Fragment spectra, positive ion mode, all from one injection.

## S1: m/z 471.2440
56.8987,29
59.0491,38
65.9249,34
84.0804,34
101.0595,35
109.1195,36
117.0541,999 <C5H9O3+>
127.9583,38
131.0703,39
141.1793,32
167.8923,40
171.9318,33
274.1451,39
335.7493,36
466.4355,35
Ion C20H39O12+, likely [M+H]+ of C20H38O12; structure open. A better scan would help confirm this. (p = 0.72). RT = 295 s.
Candidates for C20H38O12 [M+H]+, with the chance of each: O=C(O)CCOCCOCCOCCOCCOCCOCCOCCOCCC(=O)O: 0.27; COC(=O)COCCOCCOCCOCCOCCOCCOCCOCCC(=O)O: 0.08; COC(=O)COCCOCCOCCOCCOCCOCCOCCOCC(=O)OC: 0.04; none of these: 0.61

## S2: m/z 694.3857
59.0488,62 <C3H7O+>
87.0435,69 <C4H7O2+>
89.0592,94 <C4H9O2+>
103.0384,544 <C4H7O3+>
103.0748,32
104.0419,22
107.0699,19
117.0541,999 <C5H9O3+>
118.0573,61
121.0852,20
131.0697,44 <C6H11O3+>
133.0855,105 <C6H13O3+>
134.0892,11
147.0645,79 <C6H11O4+>
161.0802,105 <C7H13O4+>
162.0843,14
163.0959,26
175.0957,14
177.1120,24
191.0914,10
196.0975,11
207.1221,21
331.2170,11
[M+NH4]+ of C29H56O17; best candidate, uncertain: COC(=O)COCCOCCOCCOCCOCCOCCOCCOCCOCCOCCOCCOCCOCC(=O)O. Likely class: Carboxylic acids and derivatives. (p = 0.62). RT = 297 s.
Candidates for C29H56O17 [M+NH4]+, with the chance of each: COC(=O)COCCOCCOCCOCCOCCOCCOCCOCCOCCOCCOCCOCCOCC(=O)O: 0.62; none of these: 0.38

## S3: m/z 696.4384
59.0487,15
69.0329,27
73.0279,66 <C3H5O2+>
73.0643,46 <C4H9O+>
87.0435,999 <C4H7O2+>
88.0469,30
89.0591,506 <C4H9O2+>
90.0623,14
95.0485,53 <C6H7O+>
97.0645,15
99.0435,11
101.0591,27
103.0749,13
107.0695,33
113.0591,417 <C6H9O2+>
114.0623,25
115.0745,20
117.0904,69 <C6H13O2+>
131.0697,168 <C6H11O3+>
133.0853,424 <C6H13O3+>
134.0880,19
139.0749,31
145.0851,27
151.0963,10
157.0852,54 <C8H13O3+>
159.1012,14
175.0958,45 <C8H15O4+>
177.1116,83 <C8H17O4+>
201.1114,23
219.1226,14
[M+NH4]+ of C30H62O16; best candidate, uncertain: HO-PEG15-OH, OCCOCCOCCOCCOCCOCCOCCOCCOCCOCCOCCOCCOCCOCCOCCO. (p = 0.54). RT = 300 s.
Candidates for C30H62O16 [M+NH4]+, with the chance of each: HO-PEG15-OH, OCCOCCOCCOCCOCCOCCOCCOCCOCCOCCOCCOCCOCCOCCOCCO: 0.54; COC(COCCOCCOCCOCCOCCOCCOCCOCCOCCOCCOCCOCCOCCO)OC (in silico): 0.03; none of these: 0.43

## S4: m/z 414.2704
63.0338,104
69.0490,88
73.0642,296 <C4H9O+>
89.0590,175 <C4H9O2+>
99.0438,424 <C5H7O2+>
99.8748,85
101.0587,180 <C5H9O2+>
115.0748,117 <C6H11O2+>
117.0544,999 <C5H9O3+>
131.0700,787 <C6H11O3+>
133.0848,203 <C6H13O3+>
143.0367,98
145.0852,185 <C7H13O3+>
147.1006,98 <C7H15O3+>
167.1059,162 <C10H15O2+>
185.0262,93
207.0045,91
252.0995,188
282.8322,163
299.8571,174
324.7171,117
382.1642,263
386.1507,110
396.2134,278
Ion C18H40NO9+, likely [M+NH4]+ of C18H36O9; structure open. A better scan would help confirm this. (p = 0.85). RT = 308 s.
Candidates for C18H36O9 [M+NH4]+, with the chance of each: C=COCCOCCOCCOCCOCCOCCOCCOCCO: 0.14; CCCC(=O)OCCOCCOCCOCCOCCOCCOCCO: 0.07; CC(=O)CCOCCOCCOCCOCCOCCOCCOCCO (in silico): 0.03; none of these: 0.76

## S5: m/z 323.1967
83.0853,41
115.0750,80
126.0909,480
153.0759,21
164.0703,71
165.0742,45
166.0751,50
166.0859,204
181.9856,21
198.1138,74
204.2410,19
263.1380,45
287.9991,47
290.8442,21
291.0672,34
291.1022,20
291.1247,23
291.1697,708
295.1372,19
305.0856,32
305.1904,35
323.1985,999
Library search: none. Candidate ion formulas, none certain: C17H27N2O4+ (score 0.65, explains 56%). If C17H27N2O4+: peaks explained: 291.1697 C16H23N2O3+, 263.1380 C14H19N2O3+, 166.0859 C9H12NO2+, 164.0703 C9H10NO2+, 126.0909 C7H12NO+, 115.0750 C6H11O2+, 83.0853 C6H11+. Mass differences fit CH4O to 291.1697. RT = 310 s

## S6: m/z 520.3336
71.0489,129 <C4H7O+>
73.0284,108 <C3H5O2+>
83.0488,50 <C5H7O+>
84.9905,47
87.0438,157 <C4H7O2+>
89.0594,412 <C4H9O2+>
99.0436,249 <C5H7O2+>
101.0593,107 <C5H9O2+>
103.0750,81 <C5H11O2+>
111.0436,64 <C6H7O2+>
113.0595,74 <C6H9O2+>
125.0593,128 <C7H9O2+>
131.0697,78 <C6H11O3+>
133.0854,358 <C6H13O3+>
138.8151,43
143.0699,999 <C7H11O3+>
155.0702,77 <C8H11O3+>
177.1116,73 <C8H17O4+>
191.0697,44 <C11H11O3+>
194.1166,45 <C11H16NO2+>
194.2273,50
214.8730,65
250.1746,47
319.1734,82
392.2245,125
407.2274,49
421.6566,44
493.5497,44
Ion C22H50NO12+, likely [M+NH4]+ of C22H46O12; structure open. (p = 0.79). RT = 315 s.
Candidates for C22H46O12 [M+NH4]+, with the chance of each: undecaethylene glycol, OCCOCCOCCOCCOCCOCCOCCOCCOCCOCCOCCO: 0.10; none of these: 0.90

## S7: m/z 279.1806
73.0645,999 <C4H9O+>
85.8628,86
87.0437,158 <C4H7O2+>
145.0856,972 <C7H13O3+>
180.0302,91
251.0697,137
255.0251,164
277.0009,89
Ion C13H27O6+, likely [M+H]+ of C13H26O6; structure open. (p = 0.76). RT = 317 s

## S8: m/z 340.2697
73.0644,73 <C4H9O+>
83.0852,141 <C6H11+>
86.0596,68
89.0593,604 <C4H9O2+>
90.0545,173
99.0437,57 <C5H7O2+>
101.0955,120 <C6H13O+>
107.0697,61 <C4H11O3+>
117.0542,106 <C5H9O3+>
126.0910,999
127.0941,91
130.0862,40
131.0698,615 <C6H11O3+>
132.0730,46
133.0856,614 <C6H13O3+>
134.0886,42
145.0855,102 <C7H13O3+>
145.1219,289 <C8H17O2+>
151.0386,162
151.0958,62 <C6H15O4+>
177.1117,146 <C8H17O4+>
189.0547,39
189.1482,71
212.1279,140
239.1483,221 <C10H23O6+>
251.2044,43
265.0854,55
281.0795,53
295.2108,484 <C14H31O6+ (C2H7N lost)>
296.2146,81
309.0388,63
309.1143,51
313.1106,44
323.0938,40
323.1311,118
323.1694,55
Ion formula C16H38NO6+; adduct and structure open. Likely class: Organooxygen compounds. A better scan would help confirm this. (p = 0.97). RT = 319 s

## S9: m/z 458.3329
89.0590,304 <C4H9O2+>
101.0589,539 <C5H9O2+>
103.0747,473 <C5H11O2+>
115.0748,404 <C6H11O2+>
117.0539,999 <C5H9O3+>
131.0694,404 <C6H11O3+>
133.0844,310 <C6H13O3+>
257.0906,308
335.1218,642
414.3008,835
422.1658,312
440.1716,442
Ion C21H48NO9+, likely [M+NH4]+ of C21H44O9; structure open. A better scan would help confirm this. (p = 0.75). RT = 324 s

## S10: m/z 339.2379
55.0539,21
57.0695,35
73.0644,36
83.0850,42 <C6H11+>
87.0437,22
89.0592,999 <C4H9O2+>
90.0625,56
101.0956,131 <C6H13O+>
102.0989,13
107.0698,73 <C4H11O3+>
117.0903,39
126.0910,23
130.0857,44
133.0854,439 <C6H13O3+>
134.0887,36
145.1218,154 <C8H17O2+>
146.1252,14
149.1163,13
151.0961,18
177.1116,78 <C8H17O4+>
183.1124,14
189.1492,12
195.1230,11
239.1485,12
322.1087,10
[M+H]+ of C16H34O7; best candidate, uncertain: CCCCOCCOCCOCCOCCOCCOCCO. (p = 0.66). RT = 330 s.
Candidates for C16H34O7 [M+H]+, with the chance of each: CCCCOCCOCCOCCOCCOCCOCCO: 0.66; CCC(C)C(O)COCCOCCOCCOCCOCCO: 0.04; none of these: 0.30

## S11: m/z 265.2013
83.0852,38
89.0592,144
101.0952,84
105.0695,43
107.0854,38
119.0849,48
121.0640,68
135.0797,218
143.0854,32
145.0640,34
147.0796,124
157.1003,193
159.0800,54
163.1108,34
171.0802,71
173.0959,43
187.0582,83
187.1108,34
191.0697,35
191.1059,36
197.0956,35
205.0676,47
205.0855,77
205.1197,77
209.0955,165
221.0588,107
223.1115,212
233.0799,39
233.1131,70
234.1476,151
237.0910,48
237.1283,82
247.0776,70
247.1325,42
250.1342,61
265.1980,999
Ion C13H29O5+, likely [M+H]+ of C13H28O5; structure open. RT = 341 s

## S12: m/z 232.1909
57.0695,11
70.0647,28
88.0751,710 <C4H10NO+>
106.0857,999 <C4H12NO2+ (*N(CCO)CCO)>
109.1009,10
127.1111,34
171.1373,606 <C10H19O2+ (C2H7NO lost)>
200.0698,12
214.1794,62 <C12H24NO2+ (H2O lost)>
232.1895,353 <C12H26NO3+ precursor>
[M+H]+ of C12H25NO3, probably N,N-bis(2-hydroxyethyl)octanamide, CCCCCCCC(=O)N(CCO)CCO. (p = 0.78). RT = 342 s.
Candidates for C12H25NO3 [M+H]+, with the chance of each: N,N-bis(2-hydroxyethyl)octanamide, CCCCCCCC(=O)N(CCO)CCO: 0.78; none of these: 0.22

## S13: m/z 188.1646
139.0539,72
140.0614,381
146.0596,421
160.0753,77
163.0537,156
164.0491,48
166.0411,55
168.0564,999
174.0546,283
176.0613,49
Ion formula C10H22NO2+; adduct and structure open. A better scan would help confirm this. RT = 344 s

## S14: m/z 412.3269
57.0339,45 <C3H5O+>
59.0487,573 <C3H7O+>
101.0590,44 <C5H9O2+>
103.0751,50 <C5H11O2+>
105.0190,60
115.0748,139 <C6H11O2+>
116.0703,48
116.0788,46
117.0541,202 <C5H9O3+>
117.0904,999 <C6H13O2+>
123.1307,52
127.1215,46
131.0695,86 <C6H11O3+>
135.1013,56 <C6H15O3+>
145.0844,47 <C7H13O3+>
149.1870,44
149.9865,46
175.1324,265 <C9H19O3+>
193.1731,47
199.1098,49
233.1744,81
268.7517,47
269.2429,42
269.8252,42
273.1233,178
287.1390,107
352.1549,50
367.2671,72 <C18H39O7+ (C2H7N lost)>
380.1517,94
394.1624,112
394.2015,109
395.1975,77
Ion C20H46NO7+, likely [M+NH4]+ of C20H42O7; structure open. Likely class: Organooxygen compounds. A better scan would help confirm this. (p = 0.90). RT = 345 s.
Candidates for C20H42O7 [M+NH4]+, with the chance of each: CCOC(C)COC(C)COC(C)COC(C)COC(C)COC(C)CO: 0.35; CCOCC(C)OCC(C)OCC(C)OCC(C)OCC(C)OCC(C)O: 0.22; none of these: 0.43

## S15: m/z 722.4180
59.0487,56 <C3H7O+>
73.0644,12
87.0435,321 <C4H7O2+>
89.0592,40
99.0435,152 <C5H7O2+>
101.0590,15
117.0540,999 <C5H9O3+>
131.0697,219 <C6H11O3+>
133.0853,46 <C6H13O3+>
161.0802,106 <C7H13O4+>
175.0958,43 <C8H15O4+>
177.1113,11
[M+NH4]+ of C31H60O17; a weak lead is COC(=O)CCOCCOCCOCCOCCOCCOCCOCCOCCOCCOCCOCCOCCOCC(=O)OC or something close to it. (p = 0.51). RT = 348 s.
Candidates for C31H60O17 [M+NH4]+, with the chance of each: COC(=O)CCOCCOCCOCCOCCOCCOCCOCCOCCOCCOCCOCCOCCOCC(=O)OC: 0.28; COC(=O)CCOCCOCCOCCOCCOCCOCCOCCOCCOCCOCCOCCOCCOCCC(=O)O: 0.22; none of these: 0.50

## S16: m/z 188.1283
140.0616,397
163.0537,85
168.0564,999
Ion formula probably C9H18NO3+. A better scan would help confirm this. RT = 356 s

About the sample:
Source given for the study: environmental samples
MS platform: LTQ Orbitrap Elite
Study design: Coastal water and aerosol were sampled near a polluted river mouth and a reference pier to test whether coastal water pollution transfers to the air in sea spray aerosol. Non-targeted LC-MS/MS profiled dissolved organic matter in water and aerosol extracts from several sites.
Site: Tijuana River
Extract: PPL solid-phase extraction
Method: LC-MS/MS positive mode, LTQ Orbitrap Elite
Setting: river water (Tijuana River)
Material: seawater or river water
Latitude and longitude as deposited: 32.55 N, 117.08 W
Study: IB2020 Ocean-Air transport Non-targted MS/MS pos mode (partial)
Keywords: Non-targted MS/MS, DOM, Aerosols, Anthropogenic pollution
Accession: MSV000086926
